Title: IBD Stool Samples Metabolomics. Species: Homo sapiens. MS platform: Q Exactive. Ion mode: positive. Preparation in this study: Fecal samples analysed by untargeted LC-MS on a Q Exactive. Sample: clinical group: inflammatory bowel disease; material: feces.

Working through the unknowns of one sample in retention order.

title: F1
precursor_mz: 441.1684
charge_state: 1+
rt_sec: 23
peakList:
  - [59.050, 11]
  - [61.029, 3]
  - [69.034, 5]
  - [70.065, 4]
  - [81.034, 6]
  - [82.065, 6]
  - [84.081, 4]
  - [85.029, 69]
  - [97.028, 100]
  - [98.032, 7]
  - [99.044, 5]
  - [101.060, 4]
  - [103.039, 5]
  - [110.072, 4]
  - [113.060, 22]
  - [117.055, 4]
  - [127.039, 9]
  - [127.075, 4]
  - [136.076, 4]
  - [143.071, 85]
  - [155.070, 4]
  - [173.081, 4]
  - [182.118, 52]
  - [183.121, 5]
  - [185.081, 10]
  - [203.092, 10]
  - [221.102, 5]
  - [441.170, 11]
By mass alone: 143.071 C7H11O3+, 127.039 C6H7O3+, 113.060 C6H9O2+, 97.028 C5H5O2+, 85.029 C4H5O2+, 82.065 C5H8N+, 81.034 C5H5O+, 59.050 C3H7O+.

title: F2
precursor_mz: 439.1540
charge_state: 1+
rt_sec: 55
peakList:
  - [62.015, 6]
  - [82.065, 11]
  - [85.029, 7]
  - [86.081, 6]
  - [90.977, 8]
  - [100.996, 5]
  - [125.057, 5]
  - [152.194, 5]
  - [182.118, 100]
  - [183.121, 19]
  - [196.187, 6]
By mass alone: 85.029 C4H5O2+, 82.065 C5H8N+.

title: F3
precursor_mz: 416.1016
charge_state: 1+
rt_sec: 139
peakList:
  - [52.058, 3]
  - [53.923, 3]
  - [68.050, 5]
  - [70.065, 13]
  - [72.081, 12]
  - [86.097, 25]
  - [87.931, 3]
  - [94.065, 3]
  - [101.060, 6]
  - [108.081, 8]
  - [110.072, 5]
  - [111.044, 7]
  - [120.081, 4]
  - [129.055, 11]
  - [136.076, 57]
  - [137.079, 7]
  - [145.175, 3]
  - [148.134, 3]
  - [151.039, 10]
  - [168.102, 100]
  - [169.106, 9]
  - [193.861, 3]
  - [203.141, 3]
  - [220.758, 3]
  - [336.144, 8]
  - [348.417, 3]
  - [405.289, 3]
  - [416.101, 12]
Tentative formulas, best first: C17H22NO9S+ 0.49; C20H19ClN3O5+ 0.15. By mass alone: 168.102 C9H14NO2+, 136.076 C8H10NO+, 129.055 C6H9O3+, 111.044 C6H7O2+, 110.072 C5H8N3+, 108.081 C7H10N+, 101.060 C5H9O2+, 86.097 C5H12N+, 72.081 C4H10N+, 70.065 C4H8N+, 68.050 C4H6N+. Possible markers: 136.076 (tyrosine immonium), 86.097 (leucine or isoleucine immonium).

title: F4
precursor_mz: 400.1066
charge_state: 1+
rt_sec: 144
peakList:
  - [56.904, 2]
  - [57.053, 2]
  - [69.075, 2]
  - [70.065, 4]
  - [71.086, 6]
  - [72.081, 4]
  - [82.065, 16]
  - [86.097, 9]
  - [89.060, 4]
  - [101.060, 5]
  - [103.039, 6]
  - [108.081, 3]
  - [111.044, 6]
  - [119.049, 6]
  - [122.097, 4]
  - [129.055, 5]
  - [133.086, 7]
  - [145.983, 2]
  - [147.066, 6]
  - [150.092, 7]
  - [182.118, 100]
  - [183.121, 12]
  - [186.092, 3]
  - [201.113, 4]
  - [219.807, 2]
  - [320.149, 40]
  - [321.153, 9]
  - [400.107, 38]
Tentative formulas, best first: C17H22NO8S+ 0.79. Assuming C17H22NO8S+: assigned ions: 320.149 C17H22NO5+, 201.113 C10H17O4+, 182.118 C10H16NO2+, 150.092 C9H12NO+, 147.066 C6H11O4+, 133.086 C6H13O3+, 129.055 C6H9O3+, 119.049 C8H7O+, 111.044 C6H7O2+, 103.039 C4H7O3+, 101.060 C5H9O2+, 89.060 C4H9O2+, 86.097 C5H12N+, 82.065 C5H8N+, 72.081 C4H10N+, 71.086 C5H11+, 70.065 C4H8N+. Losses from the precursor: SO3 to 320.149.

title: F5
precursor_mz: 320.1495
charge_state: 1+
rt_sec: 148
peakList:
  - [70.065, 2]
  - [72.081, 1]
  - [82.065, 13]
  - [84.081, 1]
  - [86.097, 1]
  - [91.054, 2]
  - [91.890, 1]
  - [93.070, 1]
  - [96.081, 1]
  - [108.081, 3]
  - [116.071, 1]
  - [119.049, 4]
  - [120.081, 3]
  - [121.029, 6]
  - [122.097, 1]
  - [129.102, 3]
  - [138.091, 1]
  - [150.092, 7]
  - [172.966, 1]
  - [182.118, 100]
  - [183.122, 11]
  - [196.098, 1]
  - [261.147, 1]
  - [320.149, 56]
[M+H]+ of C17H21NO5; a weak lead is COC(=O)C1C(OC(=O)c2cccc(O)c2)CC2CCC1N2C or something close to it. Class: Benzene and substituted derivatives.
Ranked candidates for C17H21NO5 [M+H]+: COC(=O)C1C(OC(=O)c2cccc(O)c2)CC2CCC1N2C: 33% | COC(=O)C1C(OC(=O)c2ccc(O)cc2)CC2CCC1N2C: 26% | not listed: 41%
Fragment ions: m/z 82.065 C5H8N+ | m/z 121.029 C7H5O2+ | m/z 150.092 C9H12NO+ | m/z 182.118 C10H16NO2+ | m/z 320.149 C17H22NO5+ (precursor)

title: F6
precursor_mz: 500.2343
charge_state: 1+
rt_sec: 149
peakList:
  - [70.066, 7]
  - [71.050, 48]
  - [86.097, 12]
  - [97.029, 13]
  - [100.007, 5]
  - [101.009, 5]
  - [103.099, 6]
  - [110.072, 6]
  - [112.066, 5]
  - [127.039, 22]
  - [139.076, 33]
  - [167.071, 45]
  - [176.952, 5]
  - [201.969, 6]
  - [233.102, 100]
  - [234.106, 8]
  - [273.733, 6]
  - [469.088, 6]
Ion C20H38NO13+, likely [M+NH4]+ of C20H34O13; structure open.
Fragment ions: m/z 71.050 C4H7O+ | m/z 97.029 C5H5O2+ | m/z 127.039 C6H7O3+ | m/z 139.076 C8H11O2+ | m/z 167.071 C9H11O3+ | m/z 233.102 C10H17O6+

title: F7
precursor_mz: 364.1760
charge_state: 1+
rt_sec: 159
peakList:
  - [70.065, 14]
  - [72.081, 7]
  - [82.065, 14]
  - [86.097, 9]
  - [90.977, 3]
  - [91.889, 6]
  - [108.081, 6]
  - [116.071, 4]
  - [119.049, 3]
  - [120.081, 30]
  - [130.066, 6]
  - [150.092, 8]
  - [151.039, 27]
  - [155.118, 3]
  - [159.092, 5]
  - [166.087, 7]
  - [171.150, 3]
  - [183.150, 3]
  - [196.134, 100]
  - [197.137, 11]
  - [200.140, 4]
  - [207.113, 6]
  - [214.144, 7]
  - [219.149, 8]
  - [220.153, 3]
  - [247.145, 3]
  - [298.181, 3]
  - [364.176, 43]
Ion C19H26NO6+, likely [M+H]+ of C19H25NO6; structure open.
Fragment ions: m/z 70.065 C4H8N+ | m/z 72.081 C4H10N+ | m/z 82.065 C5H8N+ | m/z 86.097 C5H12N+ | m/z 108.081 C7H10N+ | m/z 120.081 C8H10N+ | m/z 130.066 C9H8N+ | m/z 150.092 C9H12NO+ | m/z 151.039 C8H7O3+ | m/z 166.087 C9H12NO2+ | m/z 196.134 C11H18NO2+ | m/z 214.144 C11H20NO3+ | m/z 364.176 C19H26NO6+ (precursor)

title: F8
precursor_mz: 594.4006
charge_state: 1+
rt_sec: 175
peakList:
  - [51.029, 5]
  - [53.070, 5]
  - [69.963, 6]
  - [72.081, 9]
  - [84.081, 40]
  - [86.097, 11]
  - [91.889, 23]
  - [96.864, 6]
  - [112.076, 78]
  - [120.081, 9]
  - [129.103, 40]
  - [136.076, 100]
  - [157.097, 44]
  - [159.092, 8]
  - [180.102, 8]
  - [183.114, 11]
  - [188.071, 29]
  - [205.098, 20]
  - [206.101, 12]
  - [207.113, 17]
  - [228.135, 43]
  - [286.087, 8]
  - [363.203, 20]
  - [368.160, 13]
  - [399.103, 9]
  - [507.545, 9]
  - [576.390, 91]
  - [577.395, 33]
Ion formula probably C33H56NO8+.
Fragment ions: m/z 72.081 C4H10N+ | m/z 84.081 C5H10N+ | m/z 86.097 C5H12N+ | m/z 112.076 C6H10NO+ | m/z 120.081 C8H10N+ | m/z 136.076 C8H10NO+ | m/z 180.102 C10H14NO2+ | m/z 188.071 C11H10NO2+ | m/z 576.390 C33H54NO7+

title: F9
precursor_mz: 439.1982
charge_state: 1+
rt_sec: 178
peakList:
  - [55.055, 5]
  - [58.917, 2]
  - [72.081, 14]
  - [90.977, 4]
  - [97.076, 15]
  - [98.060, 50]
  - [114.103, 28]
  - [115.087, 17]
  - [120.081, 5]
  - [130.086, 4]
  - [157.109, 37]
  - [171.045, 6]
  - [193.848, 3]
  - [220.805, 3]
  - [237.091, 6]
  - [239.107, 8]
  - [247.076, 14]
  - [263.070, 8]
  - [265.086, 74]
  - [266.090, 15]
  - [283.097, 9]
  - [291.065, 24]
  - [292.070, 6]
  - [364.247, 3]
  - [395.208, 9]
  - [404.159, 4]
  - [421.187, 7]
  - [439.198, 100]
[M+H]+ of C23H26N4O5; a weak lead is NC(N)=NCCCCNC(=O)C1c2cc(C=CC(=O)O)ccc2OC1c1ccc(O)cc1 or something close to it.
Ranked candidates for C23H26N4O5 [M+H]+: NC(N)=NCCCCNC(=O)C1c2cc(C=CC(=O)O)ccc2OC1c1ccc(O)cc1: 38% | NC(N)=NCCCCNC(=O)C=Cc1ccc2c(c1)C(C(=O)O)C(c1ccc(O)cc1)O2: 7% | N=C(N)NCCCCNC(=O)C1C(=Cc2ccc(O)cc2)C(=O)OC1c1ccc(O)cc1 (in silico): 3% | not listed: 52%
Fragment ions: m/z 55.055 C4H7+ | m/z 72.081 C4H10N+ | m/z 97.076 C5H9N2+ | m/z 98.060 C5H8NO+ | m/z 114.103 C5H12N3+ | m/z 115.087 C5H11N2O+ | m/z 120.081 C8H10N+ | m/z 130.086 C6H12NO2+ | m/z 157.109 C6H13N4O+ | m/z 171.045 C11H7O2+ | m/z 237.091 C16H13O2+ | m/z 239.107 C16H15O2+ | m/z 247.076 C17H11O2+ | m/z 263.070 C17H11O3+ | m/z 265.086 C17H13O3+ | m/z 283.097 C17H15O4+ | m/z 291.065 C18H11O4+ | m/z 395.208 C22H27N4O3+ | m/z 421.187 C23H25N4O4+ | m/z 439.198 C23H27N4O5+ (precursor)

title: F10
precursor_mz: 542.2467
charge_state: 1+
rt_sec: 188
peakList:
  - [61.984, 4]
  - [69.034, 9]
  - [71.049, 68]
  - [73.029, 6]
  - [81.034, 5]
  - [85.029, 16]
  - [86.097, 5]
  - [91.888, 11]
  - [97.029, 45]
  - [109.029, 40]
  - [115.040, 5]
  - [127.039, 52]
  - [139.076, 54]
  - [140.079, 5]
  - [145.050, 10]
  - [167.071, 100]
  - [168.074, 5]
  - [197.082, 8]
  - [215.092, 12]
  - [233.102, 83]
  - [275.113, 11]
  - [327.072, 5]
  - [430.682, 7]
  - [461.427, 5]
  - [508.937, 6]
By mass alone: 167.071 C9H11O3+, 145.050 C6H9O4+, 139.076 C8H11O2+, 127.039 C6H7O3+, 109.029 C6H5O2+, 97.029 C5H5O2+, 86.097 C5H12N+, 85.029 C4H5O2+, 73.029 C3H5O2+, 71.049 C4H7O+, 69.034 C4H5O+.

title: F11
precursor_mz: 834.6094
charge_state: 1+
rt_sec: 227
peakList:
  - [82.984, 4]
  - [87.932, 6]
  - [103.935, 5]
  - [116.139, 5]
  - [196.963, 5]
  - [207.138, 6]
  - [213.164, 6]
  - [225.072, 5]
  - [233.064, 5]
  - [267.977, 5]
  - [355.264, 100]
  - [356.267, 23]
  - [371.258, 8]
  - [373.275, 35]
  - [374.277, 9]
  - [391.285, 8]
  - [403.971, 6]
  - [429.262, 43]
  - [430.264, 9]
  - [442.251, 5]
Ion formula probably C48H84NO10+.
Fragment ions: m/z 207.138 C13H19O2+ | m/z 213.164 C16H21+ | m/z 355.264 C24H35O2+ | m/z 371.258 C24H35O3+ | m/z 373.275 C24H37O3+ | m/z 391.285 C24H39O4+

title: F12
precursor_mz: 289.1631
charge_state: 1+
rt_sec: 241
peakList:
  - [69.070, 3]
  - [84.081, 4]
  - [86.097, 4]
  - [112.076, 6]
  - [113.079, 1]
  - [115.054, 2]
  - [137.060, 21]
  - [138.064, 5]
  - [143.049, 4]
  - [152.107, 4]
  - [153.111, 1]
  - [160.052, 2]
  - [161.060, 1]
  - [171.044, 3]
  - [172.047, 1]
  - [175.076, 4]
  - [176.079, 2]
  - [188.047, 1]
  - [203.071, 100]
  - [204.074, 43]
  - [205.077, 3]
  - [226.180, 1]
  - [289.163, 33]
Composition C17H22NO3+; not identified further. Class: Phenols. The selected precursor is its M+1 isotope peak.

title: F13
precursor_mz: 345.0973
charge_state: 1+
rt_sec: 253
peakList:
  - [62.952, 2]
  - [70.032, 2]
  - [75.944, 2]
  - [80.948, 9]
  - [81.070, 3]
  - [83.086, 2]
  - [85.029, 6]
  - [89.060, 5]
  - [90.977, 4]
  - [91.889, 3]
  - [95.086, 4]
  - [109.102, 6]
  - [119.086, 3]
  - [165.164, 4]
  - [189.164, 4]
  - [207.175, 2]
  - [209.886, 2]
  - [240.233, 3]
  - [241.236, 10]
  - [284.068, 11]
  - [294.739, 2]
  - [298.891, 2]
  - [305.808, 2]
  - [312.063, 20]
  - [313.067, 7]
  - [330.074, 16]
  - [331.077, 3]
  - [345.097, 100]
Ion C18H17O7+, likely [M+H]+ of C18H16O7; structure open.
Fragment ions: m/z 81.070 C6H9+ | m/z 83.086 C6H11+ | m/z 85.029 C4H5O2+ | m/z 89.060 C4H9O2+ | m/z 95.086 C7H11+ | m/z 119.086 C9H11+ | m/z 284.068 C16H12O5+• | m/z 312.063 C17H12O6+• | m/z 330.074 C17H14O7+• | m/z 345.097 C18H17O7+ (precursor)

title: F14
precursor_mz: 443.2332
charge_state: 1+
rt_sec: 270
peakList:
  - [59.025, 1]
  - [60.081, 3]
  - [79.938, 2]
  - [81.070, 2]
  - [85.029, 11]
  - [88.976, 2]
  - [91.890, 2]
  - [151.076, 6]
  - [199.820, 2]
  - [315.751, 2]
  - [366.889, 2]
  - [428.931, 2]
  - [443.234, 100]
Ion formula probably C28H31N2O3+.
Fragment ions: m/z 60.081 C3H10N+ | m/z 81.070 C6H9+ | m/z 85.029 C4H5O2+ | m/z 151.076 C9H11O2+ | m/z 443.234 C28H31N2O3+ (precursor)

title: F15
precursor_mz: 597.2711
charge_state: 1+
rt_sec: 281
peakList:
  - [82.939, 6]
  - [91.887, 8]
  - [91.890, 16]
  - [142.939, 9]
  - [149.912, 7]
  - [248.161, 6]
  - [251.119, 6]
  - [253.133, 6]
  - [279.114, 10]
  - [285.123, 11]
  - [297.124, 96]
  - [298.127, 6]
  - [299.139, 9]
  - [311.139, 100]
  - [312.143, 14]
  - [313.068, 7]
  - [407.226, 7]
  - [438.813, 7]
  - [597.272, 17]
Ion C34H37N4O6+, likely [M+H]+ of C34H36N4O6; structure open.
Ranked candidates for C34H36N4O6 [M+H]+: C=CC1=C(C)C(=O)NC1=Cc1[nH]c(C=c2[nH]c3c(c2CCC(=O)O)CCCC2=C(CC)C(=O)N=C2C=3)c(CCC(=O)O)c1C: 11% | C=CC1=C(C)C(C=c2[nH]c(=Cc3[nH]c(C=C4NC(=O)C(C)=C4C=C)c(C)c3CCC(=O)O)c(CCC(=O)OC)c2C)=NC1=O (in silico): 3% | not listed: 86%
Fragment ions: m/z 248.161 C10H22N3O4+ | m/z 251.119 C16H15N2O+ | m/z 279.114 C17H15N2O2+ | m/z 285.123 C16H17N2O3+ | m/z 297.124 C17H17N2O3+ | m/z 299.139 C17H19N2O3+ | m/z 311.139 C18H19N2O3+ | m/z 597.272 C34H37N4O6+ (precursor)
